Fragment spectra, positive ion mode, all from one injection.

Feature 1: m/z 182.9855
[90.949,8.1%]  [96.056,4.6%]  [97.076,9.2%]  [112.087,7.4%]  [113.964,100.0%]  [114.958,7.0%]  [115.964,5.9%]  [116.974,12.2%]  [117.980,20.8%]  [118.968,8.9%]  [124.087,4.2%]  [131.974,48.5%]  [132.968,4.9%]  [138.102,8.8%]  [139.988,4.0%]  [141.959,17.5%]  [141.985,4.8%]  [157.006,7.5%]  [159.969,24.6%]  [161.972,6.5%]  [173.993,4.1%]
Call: Likely inorganic or metal-containing ion. RT 7.4 min.

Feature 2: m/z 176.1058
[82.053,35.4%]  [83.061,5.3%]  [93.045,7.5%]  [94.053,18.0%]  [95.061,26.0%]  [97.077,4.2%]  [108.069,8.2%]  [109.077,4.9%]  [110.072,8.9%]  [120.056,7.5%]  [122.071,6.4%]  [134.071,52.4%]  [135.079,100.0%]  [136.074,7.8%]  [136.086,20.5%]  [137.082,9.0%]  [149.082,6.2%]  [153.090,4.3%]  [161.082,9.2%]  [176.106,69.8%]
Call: By mass alone: 149.082 C7H9N4+, 137.082 C6H9N4+, 134.071 C7H8N3+, 122.071 C6H8N3+, 120.056 C6H6N3+, 110.072 C5H8N3+. No confident formula. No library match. RT 6.9 min.

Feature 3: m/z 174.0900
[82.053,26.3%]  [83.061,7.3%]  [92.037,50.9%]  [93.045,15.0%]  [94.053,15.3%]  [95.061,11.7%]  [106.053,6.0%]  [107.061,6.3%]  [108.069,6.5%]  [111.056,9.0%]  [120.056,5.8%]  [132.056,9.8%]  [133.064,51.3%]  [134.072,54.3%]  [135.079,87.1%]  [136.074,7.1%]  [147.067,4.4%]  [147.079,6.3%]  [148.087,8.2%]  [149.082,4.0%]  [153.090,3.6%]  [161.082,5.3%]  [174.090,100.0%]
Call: By mass alone: 161.082 C8H9N4+, 147.067 C7H7N4+, 134.072 C7H8N3+, 132.056 C7H6N3+, 120.056 C6H6N3+, 107.061 C6H7N2+, 95.061 C5H7N2+. No confident formula. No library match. RT 7.0 min.

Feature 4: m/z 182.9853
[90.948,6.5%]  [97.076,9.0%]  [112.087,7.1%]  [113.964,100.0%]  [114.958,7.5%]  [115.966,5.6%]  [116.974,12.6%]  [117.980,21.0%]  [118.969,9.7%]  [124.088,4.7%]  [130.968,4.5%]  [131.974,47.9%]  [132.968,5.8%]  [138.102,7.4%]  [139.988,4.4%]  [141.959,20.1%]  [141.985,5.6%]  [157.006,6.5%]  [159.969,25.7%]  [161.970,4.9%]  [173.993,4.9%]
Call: Likely inorganic or metal-containing ion. RT 7.3 min.

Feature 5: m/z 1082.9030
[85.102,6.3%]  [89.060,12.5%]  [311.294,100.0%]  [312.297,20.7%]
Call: By mass alone: 89.060 C4H9O2+, 85.102 C6H13+. No confident formula. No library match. RT 7.0 min.

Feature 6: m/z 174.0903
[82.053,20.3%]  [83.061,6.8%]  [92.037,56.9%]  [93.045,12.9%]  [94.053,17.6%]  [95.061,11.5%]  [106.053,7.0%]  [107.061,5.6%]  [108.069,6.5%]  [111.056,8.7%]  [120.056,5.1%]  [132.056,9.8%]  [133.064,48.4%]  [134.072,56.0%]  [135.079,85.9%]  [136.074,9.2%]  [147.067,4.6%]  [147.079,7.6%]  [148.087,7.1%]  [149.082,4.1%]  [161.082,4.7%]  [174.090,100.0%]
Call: By mass alone: 161.082 C8H9N4+, 147.067 C7H7N4+, 134.072 C7H8N3+, 132.056 C7H6N3+, 120.056 C6H6N3+, 107.061 C6H7N2+. No confident formula. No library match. RT 7.4 min.

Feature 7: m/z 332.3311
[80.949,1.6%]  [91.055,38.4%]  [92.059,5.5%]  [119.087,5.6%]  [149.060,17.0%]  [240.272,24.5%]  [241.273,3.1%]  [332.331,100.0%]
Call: Ion formula C23H42N+; adduct and structure open. This scan alone may not settle the call. RT 7.4 min.

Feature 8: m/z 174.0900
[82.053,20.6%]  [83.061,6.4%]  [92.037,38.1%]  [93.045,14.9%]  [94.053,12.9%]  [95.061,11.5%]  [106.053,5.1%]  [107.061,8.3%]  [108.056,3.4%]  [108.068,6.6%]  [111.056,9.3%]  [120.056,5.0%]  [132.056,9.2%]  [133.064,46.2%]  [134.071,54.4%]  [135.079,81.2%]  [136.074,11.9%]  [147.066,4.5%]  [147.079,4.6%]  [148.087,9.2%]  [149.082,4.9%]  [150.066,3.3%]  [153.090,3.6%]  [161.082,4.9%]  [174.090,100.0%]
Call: By mass alone: 161.082 C8H9N4+, 147.066 C7H7N4+, 134.071 C7H8N3+, 132.056 C7H6N3+, 120.056 C6H6N3+, 107.061 C6H7N2+. No confident formula. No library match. RT 7.2 min.

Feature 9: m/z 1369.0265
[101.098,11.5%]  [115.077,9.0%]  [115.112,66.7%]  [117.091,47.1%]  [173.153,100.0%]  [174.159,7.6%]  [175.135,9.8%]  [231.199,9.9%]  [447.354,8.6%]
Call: By mass alone: 117.091 C6H13O2+, 115.112 C7H15O+. No confident formula. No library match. RT 7.3 min.

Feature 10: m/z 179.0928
[81.045,6.4%][C4H5N2+ loss of C4H6N2O]  [83.061,5.3%][C4H7N2+ loss of C4H4N2O]  [95.061,26.1%][C5H7N2+ loss of C3H4N2O]  [96.056,8.6%][C4H6N3+ loss of C4H5NO]  [97.076,16.3%][C5H9N2+ loss of C3H2N2O]  [98.072,5.2%][C4H8N3+ loss of C4H3NO]  [109.076,7.8%][C6H9N2+ loss of C2H2N2O]  [110.072,24.7%][C5H8N3+ loss of C3H3NO]  [111.081,4.4%]  [111.092,12.1%][C6H11N2+ loss of C2N2O]  [111.969,4.2%]  [112.087,20.5%][C5H10N3+ loss of C3HNO]  [116.972,16.6%]  [119.049,5.8%]  [120.056,7.6%][C6H6N3+ loss of C2H5NO]  [121.076,6.8%][C7H9N2+ loss of CH2N2O]  [122.071,11.8%][C6H8N3+ loss of C2H3NO]  [123.092,6.0%][C7H11N2+ loss of CN2O]  [124.087,6.0%][C6H10N3+ loss of C2HNO]  [134.071,5.3%][C7H8N3+ loss of CH3NO]  [136.087,26.9%][C7H10N3+ loss of HNCO]  [137.082,100.0%][C6H9N4+ loss of C2H2O]  [137.106,7.9%]  [138.068,5.1%]  [138.086,8.2%]  [138.102,25.9%]  [139.061,7.8%][C5H7N4O+ loss of C3H4]  [139.098,13.8%]  [139.988,7.6%]  [161.082,8.2%][C8H9N4+ loss of H2O]  [162.102,12.2%]  [163.097,7.2%]  [164.118,5.2%]  [179.093,22.2%][C8H11N4O+ (precursor)]
Call: Likely formula C8H10N4O ([M+H]+, ion C8H11N4O+). RT 7.1 min.

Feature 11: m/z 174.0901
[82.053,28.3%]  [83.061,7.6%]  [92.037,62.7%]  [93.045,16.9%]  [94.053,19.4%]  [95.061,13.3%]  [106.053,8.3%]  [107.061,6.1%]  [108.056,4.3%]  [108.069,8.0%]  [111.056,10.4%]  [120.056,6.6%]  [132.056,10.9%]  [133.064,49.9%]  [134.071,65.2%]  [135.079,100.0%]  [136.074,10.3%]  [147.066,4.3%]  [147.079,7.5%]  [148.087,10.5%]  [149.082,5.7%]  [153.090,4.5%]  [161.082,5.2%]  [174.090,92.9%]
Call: By mass alone: 161.082 C8H9N4+, 134.071 C7H8N3+, 132.056 C7H6N3+, 120.056 C6H6N3+, 107.061 C6H7N2+. No confident formula. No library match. RT 7.1 min.

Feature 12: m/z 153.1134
[83.061,5.3%][C4H7N2+ loss of C3H6N2]  [85.077,12.4%][C4H9N2+ loss of C3H4N2]  [89.002,5.4%]  [95.061,19.2%][C5H7N2+ loss of C2H6N2]  [97.076,8.3%][C5H9N2+ loss of C2H4N2]  [109.076,11.1%][C6H9N2+ loss of CH4N2]  [110.072,19.5%][C5H8N3+ loss of C2H5N]  [111.080,18.3%]  [111.092,39.2%][C6H11N2+ loss of CH2N2]  [112.036,14.2%]  [112.087,100.0%][C5H10N3+ loss of C2H3N]  [113.089,4.9%]  [113.107,4.2%][C6H13N2+ loss of CN2]  [114.103,5.0%][C5H12N3+ loss of C2HN]  [136.087,30.4%][C7H10N3+ loss of NH3]  [137.107,5.2%]  [153.113,55.3%][C7H13N4+ (precursor)]
Call: Ion formula C7H13N4+; adduct and structure open. This scan alone may not settle the call. RT 7.2 min.

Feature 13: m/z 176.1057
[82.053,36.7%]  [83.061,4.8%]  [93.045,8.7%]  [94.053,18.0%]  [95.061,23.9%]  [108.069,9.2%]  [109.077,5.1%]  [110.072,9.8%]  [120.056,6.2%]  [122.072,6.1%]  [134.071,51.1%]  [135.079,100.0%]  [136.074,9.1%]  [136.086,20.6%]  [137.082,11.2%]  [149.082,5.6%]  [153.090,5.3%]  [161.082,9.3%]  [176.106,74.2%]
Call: By mass alone: 149.082 C7H9N4+, 137.082 C6H9N4+, 134.071 C7H8N3+, 122.072 C6H8N3+, 120.056 C6H6N3+, 110.072 C5H8N3+, 109.077 C6H9N2+. No confident formula. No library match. RT 7.0 min.

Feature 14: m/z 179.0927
[81.045,7.2%][C4H5N2+ loss of C4H6N2O]  [83.061,6.9%][C4H7N2+ loss of C4H4N2O]  [95.061,26.9%][C5H7N2+ loss of C3H4N2O]  [96.056,9.6%][C4H6N3+ loss of C4H5NO]  [97.076,17.1%][C5H9N2+ loss of C3H2N2O]  [98.072,5.4%][C4H8N3+ loss of C4H3NO]  [109.076,6.9%][C6H9N2+ loss of C2H2N2O]  [110.072,24.2%][C5H8N3+ loss of C3H3NO]  [111.080,5.3%]  [111.092,12.6%][C6H11N2+ loss of C2N2O]  [111.969,5.6%]  [112.087,19.3%][C5H10N3+ loss of C3HNO]  [113.964,4.9%]  [116.972,20.6%]  [119.049,4.8%]  [120.056,7.1%][C6H6N3+ loss of C2H5NO]  [121.076,7.8%][C7H9N2+ loss of CH2N2O]  [122.071,14.5%][C6H8N3+ loss of C2H3NO]  [123.092,5.9%][C7H11N2+ loss of CN2O]  [124.087,4.9%][C6H10N3+ loss of C2HNO]  [134.071,5.6%][C7H8N3+ loss of CH3NO]  [136.087,27.6%][C7H10N3+ loss of HNCO]  [137.082,100.0%][C6H9N4+ loss of C2H2O]  [137.106,8.4%]  [138.066,6.3%][C6H8N3O+ loss of C2H3N]  [138.087,7.5%]  [138.102,27.7%]  [139.061,8.6%][C5H7N4O+ loss of C3H4]  [139.098,15.2%]  [139.988,7.9%]  [151.098,4.9%][C7H11N4+ loss of CO]  [161.082,8.7%][C8H9N4+ loss of H2O]  [162.102,12.5%]  [163.098,8.0%]  [164.118,4.5%]  [179.093,22.5%][C8H11N4O+ (precursor)]
Call: Likely formula C8H10N4O ([M+H]+, ion C8H11N4O+). RT 7.3 min.

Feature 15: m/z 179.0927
[81.045,6.1%][C4H5N2+ loss of C4H6N2O]  [83.061,4.2%][C4H7N2+ loss of C4H4N2O]  [95.061,25.0%][C5H7N2+ loss of C3H4N2O]  [96.056,7.5%][C4H6N3+ loss of C4H5NO]  [97.076,12.5%][C5H9N2+ loss of C3H2N2O]  [98.072,4.3%][C4H8N3+ loss of C4H3NO]  [109.076,4.9%][C6H9N2+ loss of C2H2N2O]  [110.072,17.7%][C5H8N3+ loss of C3H3NO]  [111.092,8.1%][C6H11N2+ loss of C2N2O]  [112.087,13.5%][C5H10N3+ loss of C3HNO]  [116.972,13.9%]  [120.056,7.2%][C6H6N3+ loss of C2H5NO]  [121.076,5.3%][C7H9N2+ loss of CH2N2O]  [122.071,8.9%][C6H8N3+ loss of C2H3NO]  [136.087,20.4%][C7H10N3+ loss of HNCO]  [137.082,100.0%][C6H9N4+ loss of C2H2O]  [137.107,4.8%]  [138.067,5.1%][C6H8N3O+ loss of C2H3N]  [138.086,7.7%]  [138.102,19.6%]  [139.061,6.9%][C5H7N4O+ loss of C3H4]  [139.098,12.3%]  [139.988,6.6%]  [161.082,6.9%][C8H9N4+ loss of H2O]  [162.103,9.4%]  [163.097,5.5%]  [179.093,20.3%][C8H11N4O+ (precursor)]
Call: Likely formula C8H10N4O ([M+H]+, ion C8H11N4O+). RT 6.9 min.

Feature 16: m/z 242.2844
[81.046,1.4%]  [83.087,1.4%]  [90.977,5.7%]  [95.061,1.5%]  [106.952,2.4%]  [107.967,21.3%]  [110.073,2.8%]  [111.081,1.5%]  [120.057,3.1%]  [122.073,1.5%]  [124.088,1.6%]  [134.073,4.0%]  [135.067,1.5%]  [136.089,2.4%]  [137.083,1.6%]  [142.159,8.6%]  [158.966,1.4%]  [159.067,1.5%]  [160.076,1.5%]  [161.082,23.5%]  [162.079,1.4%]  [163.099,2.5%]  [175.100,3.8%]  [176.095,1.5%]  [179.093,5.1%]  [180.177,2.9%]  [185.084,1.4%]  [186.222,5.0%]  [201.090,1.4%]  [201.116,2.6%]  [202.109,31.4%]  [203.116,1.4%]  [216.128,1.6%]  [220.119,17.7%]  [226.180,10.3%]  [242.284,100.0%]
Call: Ion formula probably C16H36N+. Some main peaks are unassigned, so the spectrum may be mixed. RT 7.4 min.

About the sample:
Listed for the study as a whole: Homo sapiens, environmental samples
Acquired on: Orbitrap (Q-Exactive)
Preparation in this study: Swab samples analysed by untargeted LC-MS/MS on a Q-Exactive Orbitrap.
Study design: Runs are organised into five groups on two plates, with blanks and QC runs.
Sample metadata: material: swab
